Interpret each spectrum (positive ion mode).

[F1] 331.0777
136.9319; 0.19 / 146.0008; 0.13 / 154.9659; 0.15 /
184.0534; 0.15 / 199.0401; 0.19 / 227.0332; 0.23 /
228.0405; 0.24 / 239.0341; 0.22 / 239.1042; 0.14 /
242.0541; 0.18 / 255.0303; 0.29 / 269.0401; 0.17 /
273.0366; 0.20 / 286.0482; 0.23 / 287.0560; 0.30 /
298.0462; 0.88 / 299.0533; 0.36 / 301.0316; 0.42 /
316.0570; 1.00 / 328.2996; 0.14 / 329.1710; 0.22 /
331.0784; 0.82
Ion formula probably C17H15O7+. Estimated probability 0.87. Observed at 9.7 min.
Assigned peaks: 199.0401 = C12H7O3+ | 227.0332 = C13H7O4+ | 269.0401 = C15H9O5+ (loss of C2H6O2) | 273.0366 = C14H9O6+ (loss of C3H6O) | 287.0560 = C15H11O6+ (loss of C2H4O) | 299.0533 = C16H11O6+ (loss of CH4O) | 301.0316 = C15H9O7+ (loss of C2H6) | 331.0784 = C17H15O7+ (precursor)

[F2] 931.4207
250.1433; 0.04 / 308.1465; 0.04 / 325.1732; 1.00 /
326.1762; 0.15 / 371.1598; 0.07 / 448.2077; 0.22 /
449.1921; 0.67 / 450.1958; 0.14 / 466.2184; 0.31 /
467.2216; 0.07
Ion formula probably C44H63N6O16+. This ion alone may not settle the call. Estimated probability 0.70. Observed at 6.4 min.

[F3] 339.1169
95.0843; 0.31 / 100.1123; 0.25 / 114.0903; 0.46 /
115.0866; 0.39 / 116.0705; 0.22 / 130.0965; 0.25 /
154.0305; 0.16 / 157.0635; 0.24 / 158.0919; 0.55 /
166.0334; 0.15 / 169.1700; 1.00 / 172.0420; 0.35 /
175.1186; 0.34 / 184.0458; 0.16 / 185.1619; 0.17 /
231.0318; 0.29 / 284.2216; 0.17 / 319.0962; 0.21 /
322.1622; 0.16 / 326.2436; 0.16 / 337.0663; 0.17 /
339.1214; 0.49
Small ions: 116.0705 C5H10NO2+, 115.0866 C5H11N2O+, 100.1123 C6H14N+. Observed at 7.4 min.

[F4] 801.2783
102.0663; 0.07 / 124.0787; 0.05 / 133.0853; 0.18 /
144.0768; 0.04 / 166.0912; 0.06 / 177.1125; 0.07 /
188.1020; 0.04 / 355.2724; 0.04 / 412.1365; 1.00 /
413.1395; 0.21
Likely formula C20H23NO7 ([2M+Na]+, ion C40H46N2NaO14+). This ion alone may not settle the call. Estimated probability 0.90. Observed at 7.5 min.
Assigned peaks: 133.0853 = C6H13O3+ | 177.1125 = C8H17O4+

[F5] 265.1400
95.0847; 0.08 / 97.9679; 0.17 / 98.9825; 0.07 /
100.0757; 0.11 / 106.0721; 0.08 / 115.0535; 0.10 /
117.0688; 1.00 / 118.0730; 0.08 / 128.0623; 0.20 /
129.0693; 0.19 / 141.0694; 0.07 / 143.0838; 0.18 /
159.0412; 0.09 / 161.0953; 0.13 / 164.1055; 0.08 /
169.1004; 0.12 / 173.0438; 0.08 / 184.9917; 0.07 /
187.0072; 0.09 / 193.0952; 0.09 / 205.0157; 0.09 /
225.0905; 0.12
Ion formula probably C15H21O4+. Estimated probability 0.66. Observed at 6.9 min.
Assigned peaks: 95.0847 = C7H11+ | 115.0535 = C9H7+ | 117.0688 = C9H9+ | 129.0693 = C10H9+ | 141.0694 = C11H9+ | 143.0838 = C11H11+ | 161.0953 = C11H13O+ | 169.1004 = C13H13+ (loss of C2H8O4)

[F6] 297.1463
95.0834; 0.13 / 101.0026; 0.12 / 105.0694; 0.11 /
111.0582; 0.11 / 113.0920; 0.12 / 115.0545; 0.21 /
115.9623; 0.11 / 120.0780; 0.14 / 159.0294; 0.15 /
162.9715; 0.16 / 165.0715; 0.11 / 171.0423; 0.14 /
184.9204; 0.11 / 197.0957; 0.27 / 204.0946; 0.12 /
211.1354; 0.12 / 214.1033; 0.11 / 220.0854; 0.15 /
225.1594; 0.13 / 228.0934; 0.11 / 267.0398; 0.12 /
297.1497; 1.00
Ion formula probably C19H21O3+. A better scan would help confirm this. Observed at 7.2 min.

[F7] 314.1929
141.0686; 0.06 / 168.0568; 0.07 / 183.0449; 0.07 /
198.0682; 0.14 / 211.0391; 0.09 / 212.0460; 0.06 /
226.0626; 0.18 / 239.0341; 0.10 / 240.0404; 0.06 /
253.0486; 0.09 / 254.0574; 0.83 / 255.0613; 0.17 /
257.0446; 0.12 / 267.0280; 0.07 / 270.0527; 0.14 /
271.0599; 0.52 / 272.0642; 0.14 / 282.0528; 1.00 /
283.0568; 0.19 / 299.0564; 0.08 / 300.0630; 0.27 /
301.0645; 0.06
Ion formula probably C16H28NO5+. This ion alone may not settle the call. Some main peaks are unassigned, so the spectrum may be mixed. Observed at 7.9 min.

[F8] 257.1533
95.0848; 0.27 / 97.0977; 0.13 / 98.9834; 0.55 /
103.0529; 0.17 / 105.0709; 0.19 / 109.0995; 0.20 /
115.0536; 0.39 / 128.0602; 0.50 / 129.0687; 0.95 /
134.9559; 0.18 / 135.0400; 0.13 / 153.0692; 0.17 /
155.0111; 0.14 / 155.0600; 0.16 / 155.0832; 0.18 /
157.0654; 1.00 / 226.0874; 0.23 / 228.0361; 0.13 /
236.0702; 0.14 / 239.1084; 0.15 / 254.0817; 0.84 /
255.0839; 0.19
Ion formula probably C17H21O2+. Estimated probability 0.60. Observed at 7.3 min.
Assigned peaks: 95.0848 = C7H11+ | 103.0529 = C8H7+ | 105.0709 = C8H9+ | 109.0995 = C8H13+ | 115.0536 = C9H7+ | 129.0687 = C10H9+ | 153.0692 = C12H9+ | 155.0832 = C12H11+ | 157.0654 = C11H9O+

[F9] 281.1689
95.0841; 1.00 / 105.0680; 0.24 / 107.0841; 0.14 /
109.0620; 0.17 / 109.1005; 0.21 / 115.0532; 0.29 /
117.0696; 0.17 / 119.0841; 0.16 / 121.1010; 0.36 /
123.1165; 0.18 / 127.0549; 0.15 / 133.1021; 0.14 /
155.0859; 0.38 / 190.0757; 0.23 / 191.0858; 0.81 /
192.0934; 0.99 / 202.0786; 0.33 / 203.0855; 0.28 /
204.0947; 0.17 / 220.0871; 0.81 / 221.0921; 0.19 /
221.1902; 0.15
Small ions: 121.1010 C9H13+. Observed at 8.3 min.

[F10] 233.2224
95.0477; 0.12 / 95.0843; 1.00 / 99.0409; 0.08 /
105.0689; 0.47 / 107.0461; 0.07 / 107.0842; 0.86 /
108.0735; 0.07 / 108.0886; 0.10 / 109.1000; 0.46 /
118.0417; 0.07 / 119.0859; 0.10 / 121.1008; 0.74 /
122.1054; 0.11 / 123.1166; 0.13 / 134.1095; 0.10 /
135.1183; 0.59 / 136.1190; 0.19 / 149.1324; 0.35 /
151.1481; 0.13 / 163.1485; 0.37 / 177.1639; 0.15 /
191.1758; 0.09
Ranked ion formulas (unconfirmed): C17H29+ (70% of fragment height). Observed at 10.5 min.

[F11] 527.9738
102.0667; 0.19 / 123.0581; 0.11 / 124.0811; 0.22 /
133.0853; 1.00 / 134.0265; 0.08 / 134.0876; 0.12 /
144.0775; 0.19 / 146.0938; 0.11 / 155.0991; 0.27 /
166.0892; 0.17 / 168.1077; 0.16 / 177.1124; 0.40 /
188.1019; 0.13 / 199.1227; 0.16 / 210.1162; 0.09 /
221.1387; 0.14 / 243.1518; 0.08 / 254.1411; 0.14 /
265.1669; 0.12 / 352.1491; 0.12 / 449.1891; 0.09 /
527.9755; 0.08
No annotation. Observed at 6.6 min.

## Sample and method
Species: Photorhabdus or Xenorhabdus
Instrument: impact
Preparation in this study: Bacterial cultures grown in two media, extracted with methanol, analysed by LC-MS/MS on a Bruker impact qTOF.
Extract: methanol
Material: bacterial culture extract
Method: Bruker impact qTOF LC-MS/MS
Project: PhotoXeno Thai screen
